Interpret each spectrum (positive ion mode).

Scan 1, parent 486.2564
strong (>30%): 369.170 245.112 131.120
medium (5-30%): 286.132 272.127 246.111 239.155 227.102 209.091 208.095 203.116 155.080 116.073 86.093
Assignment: Unassigned. Observed at 2.4 min.

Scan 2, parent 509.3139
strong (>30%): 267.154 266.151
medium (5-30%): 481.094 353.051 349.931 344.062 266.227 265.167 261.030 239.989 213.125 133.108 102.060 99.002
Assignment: Best ion formula, uncertain: C32H42N2NaO2+. This scan alone may not settle the call. Observed at 5.5 min.
Annotated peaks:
213.125: C13H18NaO+

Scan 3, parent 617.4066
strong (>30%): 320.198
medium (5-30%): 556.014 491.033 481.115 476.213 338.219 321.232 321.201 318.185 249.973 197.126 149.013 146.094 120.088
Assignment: Best ion formula, uncertain: C40H54N2NaO2+. Another ion of the same compound would help confirm this. Observed at 6.6 min.
Annotated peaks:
146.094: C8H13NNa+
318.185: C22H24NO+
321.232: C22H29N2+

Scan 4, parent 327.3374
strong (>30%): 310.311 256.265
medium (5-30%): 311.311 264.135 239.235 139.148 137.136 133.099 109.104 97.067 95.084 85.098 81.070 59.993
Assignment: Ion C20H43N2O+, likely [M+H]+ of C20H42N2O; structure open. Observed at 6.7 min.
Chance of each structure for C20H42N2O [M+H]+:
palmitoylputrescine, CCCCCCCCCCCCCCCC(=O)NCCCCN 0.18
N-(2-aminoethyl)octadecanamide, CCCCCCCCCCCCCCCCCC(=O)NCCN 0.11
other 0.71
Annotated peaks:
81.070: C6H9+
95.084: C7H11+
139.148: C10H19+
239.235: C16H31O+ loss of C4H12N2
256.265: C16H34NO+ loss of C4H9N
310.311: C20H40NO+ loss of NH3

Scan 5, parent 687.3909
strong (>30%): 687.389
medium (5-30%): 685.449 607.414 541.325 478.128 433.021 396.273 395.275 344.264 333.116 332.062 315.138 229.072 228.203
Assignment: Best ion formula, uncertain: C33H60NaO13+. This scan alone may not settle the call. Observed at 7.2 min.

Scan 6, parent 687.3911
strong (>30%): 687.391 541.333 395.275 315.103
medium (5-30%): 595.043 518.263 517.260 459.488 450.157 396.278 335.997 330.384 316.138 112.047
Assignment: Best ion formula, uncertain: C33H60NaO13+. Observed at 7.2 min.

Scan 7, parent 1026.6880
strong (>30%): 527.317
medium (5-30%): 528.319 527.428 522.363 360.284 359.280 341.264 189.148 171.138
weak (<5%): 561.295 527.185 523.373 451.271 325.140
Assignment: Best ion formula, uncertain: C52H100NO18+. Another ion of the same compound would help confirm this. Much of the strong signal is not assigned to this ion. Observed at 7.5 min.

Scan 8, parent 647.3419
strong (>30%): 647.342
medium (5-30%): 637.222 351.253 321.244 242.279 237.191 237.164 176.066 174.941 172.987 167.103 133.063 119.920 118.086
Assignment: Low-mass fragments fit 118.086 C5H12NO2+. Observed at 7.9 min.

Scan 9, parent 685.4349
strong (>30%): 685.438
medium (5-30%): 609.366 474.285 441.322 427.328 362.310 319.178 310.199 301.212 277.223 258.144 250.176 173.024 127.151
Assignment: Best ion formula, uncertain: C42H63NaO4P+. Another ion of the same compound would help confirm this. Observed at 9.0 min.

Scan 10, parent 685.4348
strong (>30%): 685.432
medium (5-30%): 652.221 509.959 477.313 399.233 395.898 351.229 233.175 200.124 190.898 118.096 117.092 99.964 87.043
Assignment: Composition C42H63NaO4P+; not identified further. Another ion of the same compound would help confirm this. Observed at 10.0 min.

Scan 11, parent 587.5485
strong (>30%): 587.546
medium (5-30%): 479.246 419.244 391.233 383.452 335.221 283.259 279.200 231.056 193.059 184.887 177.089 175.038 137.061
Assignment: Best ion formula, uncertain: C36H72N2NaO2+. Another ion of the same compound would help confirm this. Observed at 10.2 min.

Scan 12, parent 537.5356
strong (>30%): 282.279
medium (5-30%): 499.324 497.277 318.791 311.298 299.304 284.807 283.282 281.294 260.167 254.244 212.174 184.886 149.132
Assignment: Best ion formula, uncertain: C34H69N2O2+. Observed at 10.4 min.
Chance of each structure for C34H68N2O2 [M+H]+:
N-[2-(hexadecanoylamino)ethyl]hexadecanamide, CCCCCCCCCCCCCCCC(=O)NCCNC(=O)CCCCCCCCCCCCCCC 0.38
2-hexyl-N-[2-(2-hexyldecanoylamino)ethyl]decanamide, CCCCCCCCC(CCCCCC)C(=O)NCCNC(=O)C(CCCCCC)CCCCCCCC 0.05
other 0.57
Annotated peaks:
149.132: C11H17+
281.294: C18H37N2+
282.279: C18H36NO+
299.304: C18H39N2O+

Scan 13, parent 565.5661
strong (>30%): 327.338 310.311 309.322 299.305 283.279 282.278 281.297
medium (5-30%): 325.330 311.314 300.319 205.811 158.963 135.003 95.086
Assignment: Likely N-[2-(hexadecanoylamino)ethyl]octadecanamide, CCCCCCCCCCCCCCCCCC(=O)NCCNC(=O)CCCCCCCCCCCCCCC or a close isomer (C36H72N2O2, [M+H]+). Class: Fatty Acyls. This scan alone may not settle the call. Observed at 10.4 min.
Chance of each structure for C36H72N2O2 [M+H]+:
N-[2-(hexadecanoylamino)ethyl]octadecanamide, CCCCCCCCCCCCCCCCCC(=O)NCCNC(=O)CCCCCCCCCCCCCCC 0.73
other 0.27
Annotated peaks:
95.086: C7H11+
282.278: C18H36NO+
299.305: C18H39N2O+
310.311: C20H40NO+
327.338: C20H43N2O+

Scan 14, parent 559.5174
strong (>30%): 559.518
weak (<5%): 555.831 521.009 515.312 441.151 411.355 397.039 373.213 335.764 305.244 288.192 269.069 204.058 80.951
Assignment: Best ion formula, uncertain: C34H68N2NaO2+. Another ion of the same compound would help confirm this. Observed at 10.5 min.

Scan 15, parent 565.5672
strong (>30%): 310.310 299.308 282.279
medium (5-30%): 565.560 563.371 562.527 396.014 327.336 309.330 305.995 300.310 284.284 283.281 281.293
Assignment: Best ion formula, uncertain: C36H73N2O2+. Observed at 10.5 min.
Chance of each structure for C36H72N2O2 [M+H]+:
N-[2-(hexadecanoylamino)ethyl]octadecanamide, CCCCCCCCCCCCCCCCCC(=O)NCCNC(=O)CCCCCCCCCCCCCCC 0.38
N-[4-(hexadecanoylamino)butyl]hexadecanamide, CCCCCCCCCCCCCCCC(=O)NCCCCNC(=O)CCCCCCCCCCCCCCC 0.15
other 0.47
Annotated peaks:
281.293: C18H37N2+
282.279: C18H36NO+
310.310: C20H40NO+
327.336: C20H43N2O+
565.560: C36H73N2O2+ (precursor)

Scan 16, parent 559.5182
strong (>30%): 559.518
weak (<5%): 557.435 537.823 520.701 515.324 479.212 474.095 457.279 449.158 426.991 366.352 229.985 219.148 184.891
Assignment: Best ion formula, uncertain: C34H68N2NaO2+. Another ion of the same compound would help confirm this. Observed at 10.5 min.

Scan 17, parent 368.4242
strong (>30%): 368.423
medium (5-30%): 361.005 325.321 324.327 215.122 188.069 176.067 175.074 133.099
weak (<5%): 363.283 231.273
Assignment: Composition C25H54N+; not identified further. This scan alone may not settle the call. Observed at 10.7 min.

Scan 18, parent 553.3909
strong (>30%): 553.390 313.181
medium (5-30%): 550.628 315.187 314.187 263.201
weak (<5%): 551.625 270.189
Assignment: Best ion formula, uncertain: C30H58NaO5S+. Observed at 10.9 min.
Chance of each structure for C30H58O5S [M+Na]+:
Didodecyl 3,3'-sulphinylbispropionate, CCCCCCCCCCCCOC(=O)CC[S+]([O-])CCC(=O)OCCCCCCCCCCCC 0.34
other 0.66
Annotated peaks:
263.201: C17H27O2+
553.390: C30H58NaO5S+ (precursor)

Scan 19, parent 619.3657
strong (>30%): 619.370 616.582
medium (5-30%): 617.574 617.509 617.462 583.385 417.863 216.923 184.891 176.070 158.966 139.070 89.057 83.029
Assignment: Losses from the precursor: HCl to 583.385. Observed at 11.5 min.

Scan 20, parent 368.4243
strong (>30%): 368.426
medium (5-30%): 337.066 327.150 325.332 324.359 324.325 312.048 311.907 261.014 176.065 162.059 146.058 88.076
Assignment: Best ion formula, uncertain: C25H54N+. Observed at 11.7 min.

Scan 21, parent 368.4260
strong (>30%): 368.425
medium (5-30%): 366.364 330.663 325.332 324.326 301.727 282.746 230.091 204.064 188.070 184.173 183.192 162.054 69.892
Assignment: Best ion formula, uncertain: C25H54N+. This scan alone may not settle the call. Observed at 12.8 min.

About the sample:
Species named by the depositors: Homo sapiens
Mass spectrometer: maXis
Preparation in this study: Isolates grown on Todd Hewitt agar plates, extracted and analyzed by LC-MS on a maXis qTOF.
Medium: Todd Hewitt agar
Material: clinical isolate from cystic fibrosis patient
Project: CF Strains Todd Hewitt Agar
